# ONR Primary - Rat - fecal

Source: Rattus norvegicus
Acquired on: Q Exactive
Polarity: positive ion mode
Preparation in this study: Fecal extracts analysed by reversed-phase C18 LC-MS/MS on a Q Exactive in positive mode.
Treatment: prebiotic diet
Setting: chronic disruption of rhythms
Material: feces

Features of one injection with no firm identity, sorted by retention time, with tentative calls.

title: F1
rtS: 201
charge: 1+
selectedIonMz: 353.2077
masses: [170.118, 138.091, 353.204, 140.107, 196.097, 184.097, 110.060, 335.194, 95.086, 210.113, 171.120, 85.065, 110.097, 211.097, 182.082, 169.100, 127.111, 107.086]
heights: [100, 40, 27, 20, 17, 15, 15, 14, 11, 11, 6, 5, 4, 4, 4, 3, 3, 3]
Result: Tentative formulas, best first: C18H29N2O5+ (74% of fragment height). Under C18H29N2O5+: fragment formulas: 170.118 C9H16NO2+, 140.107 C8H14NO+, 138.091 C8H12NO+.

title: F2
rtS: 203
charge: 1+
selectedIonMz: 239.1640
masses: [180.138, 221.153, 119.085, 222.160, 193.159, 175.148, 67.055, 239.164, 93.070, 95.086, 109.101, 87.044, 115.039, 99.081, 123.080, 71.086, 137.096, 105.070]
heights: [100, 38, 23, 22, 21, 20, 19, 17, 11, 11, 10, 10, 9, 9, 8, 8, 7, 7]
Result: Precursor loses H2O to 221.153, CH2O2 to 193.159, CH2O2 + H2O to 175.148. Fragments: 221.153 C14H21O2+, 193.159 C13H21O+, 175.148 C13H19+, 119.085 C9H11+, 93.070 C7H9+, 67.055 C5H7+. Ion formula C14H23O3+; adduct and structure open.

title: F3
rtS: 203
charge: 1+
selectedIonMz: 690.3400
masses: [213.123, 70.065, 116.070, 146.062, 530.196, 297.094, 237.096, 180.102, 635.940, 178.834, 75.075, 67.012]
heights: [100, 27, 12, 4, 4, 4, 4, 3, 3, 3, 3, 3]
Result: Likely formula C30H51N5O11S ([M+H]+, ion C30H52N5O11S+). This scan alone may not settle the call.
Candidates for C30H51N5O11S [M+H]+, with the chance of each: CSCCC(NCC(=O)C(O)C(O)C(O)CO)C(=O)NC(C)C(=O)NC(CC(C)C)C(=O)N1CCCC1C(=O)N1CCCC1C(=O)O (in silico) 0.15 | not listed 0.85

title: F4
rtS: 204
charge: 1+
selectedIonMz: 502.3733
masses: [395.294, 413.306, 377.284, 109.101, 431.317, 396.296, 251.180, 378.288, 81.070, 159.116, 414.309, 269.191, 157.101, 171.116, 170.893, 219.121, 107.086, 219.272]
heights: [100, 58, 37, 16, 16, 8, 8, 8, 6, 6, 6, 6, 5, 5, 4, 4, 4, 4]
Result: Main product ions: 431.317 C27H43O4+, 413.306 C27H41O3+, 251.180 C19H23+, 109.101 C8H13+. Likely formula C27H48O7 ([M+NH4]+, ion C27H52NO7+). Much of the strong signal is not assigned to this ion.

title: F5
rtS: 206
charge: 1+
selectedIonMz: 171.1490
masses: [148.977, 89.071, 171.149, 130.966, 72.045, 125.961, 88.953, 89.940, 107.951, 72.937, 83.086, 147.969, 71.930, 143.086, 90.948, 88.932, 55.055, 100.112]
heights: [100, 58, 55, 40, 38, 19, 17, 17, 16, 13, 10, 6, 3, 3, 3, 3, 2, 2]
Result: Assigned ions: 89.071 C3H9N2O+, 83.086 C6H11+, 72.045 C3H6NO+. Best ion formula, uncertain: C9H19N2O+. Much of the strong signal is not assigned to this ion.

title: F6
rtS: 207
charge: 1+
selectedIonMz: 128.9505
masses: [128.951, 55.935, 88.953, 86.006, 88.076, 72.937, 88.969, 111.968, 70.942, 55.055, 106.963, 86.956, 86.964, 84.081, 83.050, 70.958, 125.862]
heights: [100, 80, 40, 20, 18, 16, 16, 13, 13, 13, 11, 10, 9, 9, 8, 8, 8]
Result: Reads as inorganic or metal-containing ion.

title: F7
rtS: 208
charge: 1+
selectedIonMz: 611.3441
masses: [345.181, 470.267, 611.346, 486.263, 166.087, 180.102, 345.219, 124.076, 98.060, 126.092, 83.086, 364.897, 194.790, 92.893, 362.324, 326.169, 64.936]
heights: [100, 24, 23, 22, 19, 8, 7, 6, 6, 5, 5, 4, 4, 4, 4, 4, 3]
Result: Assigned ions: 486.263 C31H36NO4+, 345.181 C19H25N2O4+. Likely formula C33H46N4O7 ([M+H]+, ion C33H47N4O7+).
Candidates for C33H46N4O7 [M+H]+, with the chance of each: CCC1C(C=C2NC(Cc3[nH]c(CC4NC(=O)C(C(C)O)=C4C)c(C)c3CCC(=O)O)=C(CCC(=O)O)C2C)NC(=O)C1C 0.09 | CCC1C(CC2=NC(Cc3[nH]c(CC4NC(=O)C(CCO)=C4C)c(C)c3CCC(=O)O)C(CCC(=O)O)=C2C)NC(=O)C1C (in silico) 0.07 | CCC1=C(C)C(Cc2[nH]c(Cc3[nH]c(CC4NC(=O)C(C)C4CCO)c(C)c3CCC(=O)O)c(CCC(=O)O)c2C)NC1=O (in silico) 0.04 | not listed 0.80

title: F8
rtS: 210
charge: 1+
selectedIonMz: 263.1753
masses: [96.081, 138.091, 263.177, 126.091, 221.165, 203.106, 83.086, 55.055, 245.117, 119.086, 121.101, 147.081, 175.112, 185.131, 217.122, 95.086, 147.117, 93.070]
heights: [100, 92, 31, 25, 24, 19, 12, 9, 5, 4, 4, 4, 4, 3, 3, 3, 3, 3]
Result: Precursor loses C2H2O to 221.165. Fragment formulas: 138.091 C8H12NO+, 96.081 C6H10N+. Best ion formula, uncertain: C15H23N2O2+.

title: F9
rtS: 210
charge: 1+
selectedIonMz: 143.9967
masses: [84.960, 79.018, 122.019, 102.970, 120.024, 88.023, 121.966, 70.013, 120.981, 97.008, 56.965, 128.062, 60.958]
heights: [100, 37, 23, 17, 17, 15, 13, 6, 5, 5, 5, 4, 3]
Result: Reads as inorganic or metal-containing ion. This scan alone may not settle the call.

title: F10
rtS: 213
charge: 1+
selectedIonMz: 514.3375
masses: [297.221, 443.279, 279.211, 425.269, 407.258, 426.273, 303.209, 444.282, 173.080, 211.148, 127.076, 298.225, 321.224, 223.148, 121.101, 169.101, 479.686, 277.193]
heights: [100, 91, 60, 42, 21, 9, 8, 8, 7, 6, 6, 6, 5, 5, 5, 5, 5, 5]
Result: Main product ions: 443.279 C27H39O5+, 279.211 C21H27+. Likely formula C27H44O8 ([M+NH4]+, ion C27H48NO8+).

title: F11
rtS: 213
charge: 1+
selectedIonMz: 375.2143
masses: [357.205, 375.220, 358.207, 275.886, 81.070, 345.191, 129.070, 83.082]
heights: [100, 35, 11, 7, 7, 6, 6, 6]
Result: Precursor loses H2O to 357.205. Fragment formulas: 357.205 C20H30NaO4+, 129.070 C10H9+, 81.070 C6H9+. [M+Na]+ of C20H32O5; a weak lead is Prostaglandin E2, CCCCCC(O)C=CC1C(O)CC(=O)C1CC=CCCCC(=O)O or something close to it.
Candidates for C20H32O5 [M+Na]+, with the chance of each: Prostaglandin E2, CCCCCC(O)C=CC1C(O)CC(=O)C1CC=CCCCC(=O)O 0.34 | PGI2, CCCCCC(O)C=CC1C(O)CC2OC(=CCCCC(=O)O)CC21 0.27 | Prostaglandin H2, CCCCCC(O)C=CC1C2CC(OO2)C1CC=CCCCC(=O)O 0.08 | not listed 0.31

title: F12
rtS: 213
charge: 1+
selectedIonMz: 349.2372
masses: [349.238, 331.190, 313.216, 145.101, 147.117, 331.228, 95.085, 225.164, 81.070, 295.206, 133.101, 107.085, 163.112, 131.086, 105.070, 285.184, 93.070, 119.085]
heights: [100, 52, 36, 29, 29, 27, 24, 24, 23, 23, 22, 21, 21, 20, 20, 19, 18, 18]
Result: Precursor loses H2O to 331.228, 2 H2O to 313.216, 3 H2O to 295.206. Peaks explained: 331.228 C21H31O3+, 313.216 C21H29O2+, 147.117 C11H15+, 145.101 C11H13+. Ion formula C21H33O4+; adduct and structure open.

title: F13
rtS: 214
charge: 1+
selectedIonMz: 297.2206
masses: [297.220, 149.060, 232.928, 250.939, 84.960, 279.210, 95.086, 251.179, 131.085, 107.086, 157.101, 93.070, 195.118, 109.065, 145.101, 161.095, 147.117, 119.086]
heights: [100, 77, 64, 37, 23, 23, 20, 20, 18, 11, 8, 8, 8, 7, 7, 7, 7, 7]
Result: Precursor loses H2O to 279.210, C2H6O to 251.179. Ion formula C21H29O+; adduct and structure open. This scan alone may not settle the call.

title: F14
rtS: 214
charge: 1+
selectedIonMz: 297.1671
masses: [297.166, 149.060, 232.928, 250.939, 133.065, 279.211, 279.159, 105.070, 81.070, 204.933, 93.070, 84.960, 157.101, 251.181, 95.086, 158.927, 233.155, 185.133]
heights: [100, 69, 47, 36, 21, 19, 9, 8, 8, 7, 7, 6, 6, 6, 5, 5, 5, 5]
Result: Main product ions: 149.060 C9H9O2+, 133.065 C9H9O+, 105.070 C8H9+, 81.070 C6H9+. Best ion formula, uncertain: C14H26NaO5+.

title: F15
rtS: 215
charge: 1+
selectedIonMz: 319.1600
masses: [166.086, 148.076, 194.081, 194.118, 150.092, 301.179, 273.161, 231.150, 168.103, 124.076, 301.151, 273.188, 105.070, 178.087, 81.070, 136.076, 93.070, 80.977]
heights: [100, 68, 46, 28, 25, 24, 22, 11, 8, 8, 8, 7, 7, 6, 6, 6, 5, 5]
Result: By mass alone: 124.076 C7H10NO+, 105.070 C8H9+, 81.070 C6H9+.
